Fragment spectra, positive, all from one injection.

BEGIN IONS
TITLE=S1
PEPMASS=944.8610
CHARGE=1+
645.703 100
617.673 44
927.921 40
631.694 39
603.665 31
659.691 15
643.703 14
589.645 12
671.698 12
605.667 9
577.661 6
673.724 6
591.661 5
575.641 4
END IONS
Tentative composition C60H114NO6+. RT = 72.3 min

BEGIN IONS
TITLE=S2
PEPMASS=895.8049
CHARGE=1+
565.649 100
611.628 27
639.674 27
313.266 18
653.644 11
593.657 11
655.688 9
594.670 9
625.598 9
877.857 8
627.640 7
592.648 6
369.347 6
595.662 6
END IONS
Composition C59H107O5+; not identified further. A better scan would help confirm this. RT = 72.3 min

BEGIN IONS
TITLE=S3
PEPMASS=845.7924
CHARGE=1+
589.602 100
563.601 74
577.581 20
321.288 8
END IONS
Tentative composition C55H105O5+. A better scan would help confirm this. RT = 72.4 min

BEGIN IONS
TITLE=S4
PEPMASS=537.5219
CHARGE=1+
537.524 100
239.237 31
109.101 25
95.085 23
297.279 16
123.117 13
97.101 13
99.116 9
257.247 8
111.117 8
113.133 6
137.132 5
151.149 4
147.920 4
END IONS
Candidate ion formulas, none certain: C35H69O3+ (81% of fragment height). If right, neutral C35H68O3, [M+H]+. Under C35H69O3+: assigned ions: 297.279 C19H37O2+, 257.247 C16H33O2+, 239.237 C16H31O+, 151.149 C11H19+, 137.132 C10H17+, 123.117 C9H15+, 113.133 C8H17+, 111.117 C8H15+, 109.101 C8H13+, 99.116 C7H15+, 97.101 C7H13+, 95.085 C7H11+. RT = 72.4 min

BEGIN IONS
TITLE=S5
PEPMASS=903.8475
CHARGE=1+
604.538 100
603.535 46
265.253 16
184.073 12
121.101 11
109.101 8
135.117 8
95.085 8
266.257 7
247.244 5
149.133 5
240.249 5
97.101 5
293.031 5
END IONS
Tentative composition C57H111N2O5+. This ion alone may not settle the call. RT = 72.4 min

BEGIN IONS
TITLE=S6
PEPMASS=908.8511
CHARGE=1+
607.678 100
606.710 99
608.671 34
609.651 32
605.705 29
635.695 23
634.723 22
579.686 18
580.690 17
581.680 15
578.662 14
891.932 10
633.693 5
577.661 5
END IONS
Tentative composition C57H112NO6+. What was isolated is the M+2 isotope of that ion. RT = 72.5 min

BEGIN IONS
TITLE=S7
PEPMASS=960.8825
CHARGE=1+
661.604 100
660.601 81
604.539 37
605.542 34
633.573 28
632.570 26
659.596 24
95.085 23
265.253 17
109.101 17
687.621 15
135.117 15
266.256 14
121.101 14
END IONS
Composition C61H116NO6+; not identified further. What was isolated is the M+2 isotope of that ion. RT = 72.5 min

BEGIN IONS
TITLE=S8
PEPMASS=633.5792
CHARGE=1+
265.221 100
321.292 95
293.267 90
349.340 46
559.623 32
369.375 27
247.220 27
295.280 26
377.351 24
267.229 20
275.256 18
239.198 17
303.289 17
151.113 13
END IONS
Tentative composition C41H77O4+. A better scan would help confirm this. Some main peaks are unassigned, so the spectrum may be mixed. RT = 72.6 min

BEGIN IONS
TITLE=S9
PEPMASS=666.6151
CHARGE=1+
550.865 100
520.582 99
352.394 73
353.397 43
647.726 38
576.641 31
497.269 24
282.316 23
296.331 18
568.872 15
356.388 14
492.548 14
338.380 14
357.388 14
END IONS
Composition C45H80NO2+; not identified further. A better scan would help confirm this. RT = 72.6 min

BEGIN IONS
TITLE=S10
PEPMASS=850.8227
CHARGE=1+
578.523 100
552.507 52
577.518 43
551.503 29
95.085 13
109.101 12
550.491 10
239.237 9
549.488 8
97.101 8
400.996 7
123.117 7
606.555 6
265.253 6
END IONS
Tentative composition C54H108NO5+. RT = 72.6 min

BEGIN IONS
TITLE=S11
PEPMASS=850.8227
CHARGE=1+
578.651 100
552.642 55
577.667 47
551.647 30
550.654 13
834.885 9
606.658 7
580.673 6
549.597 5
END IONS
Tentative composition C54H108NO5+. A better scan would help confirm this. RT = 72.7 min

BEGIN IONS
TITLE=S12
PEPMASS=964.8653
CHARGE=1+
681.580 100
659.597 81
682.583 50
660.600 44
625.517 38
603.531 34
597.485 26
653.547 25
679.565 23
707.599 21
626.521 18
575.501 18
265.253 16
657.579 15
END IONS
Tentative composition C63H114NO5+. A better scan would help confirm this. Confidence 0.73. RT = 72.7 min.
Assigned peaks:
265.253 C18H33O+
575.501 C37H67O4+
597.485 C39H65O4+
625.517 C41H69O4+
657.579 C43H77O4+
659.597 C43H79O4+
679.565 C45H75O4+
681.580 C45H77O4+
707.599 C47H79O4+

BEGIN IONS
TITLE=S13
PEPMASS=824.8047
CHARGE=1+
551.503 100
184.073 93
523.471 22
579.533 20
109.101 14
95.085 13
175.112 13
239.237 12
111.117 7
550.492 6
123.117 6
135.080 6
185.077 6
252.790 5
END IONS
Fragments with one fitting formula: 135.080 C9H11O+, 123.117 C9H15+, 111.117 C8H15+, 109.101 C8H13+, 95.085 C7H11+. RT = 72.7 min

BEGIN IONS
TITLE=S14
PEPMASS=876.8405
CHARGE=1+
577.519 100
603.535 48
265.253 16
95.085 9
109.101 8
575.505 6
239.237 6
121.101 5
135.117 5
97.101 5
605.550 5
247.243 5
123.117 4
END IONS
Fragments with one fitting formula: 135.117 C10H15+, 121.101 C9H13+, 109.101 C8H13+, 97.101 C7H13+, 95.085 C7H11+. RT = 72.7 min

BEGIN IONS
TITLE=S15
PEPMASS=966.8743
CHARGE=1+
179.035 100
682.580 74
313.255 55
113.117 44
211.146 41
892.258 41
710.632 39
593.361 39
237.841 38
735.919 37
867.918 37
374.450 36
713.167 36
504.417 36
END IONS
Tentative composition C63H114NO5+. What was isolated is the M+2 isotope of that ion. RT = 72.7 min

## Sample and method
Species: Homo sapiens
Acquired on: LTQ Orbitrap Velos
Study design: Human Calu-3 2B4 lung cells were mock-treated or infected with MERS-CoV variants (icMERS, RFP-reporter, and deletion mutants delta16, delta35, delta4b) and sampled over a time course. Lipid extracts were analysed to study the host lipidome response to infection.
Time: 0 hours
Material: Calu-3 2B4 cells
Treatment: MERS-CoV delta16 mutant infection
Method: lipidomics, positive mode
Title: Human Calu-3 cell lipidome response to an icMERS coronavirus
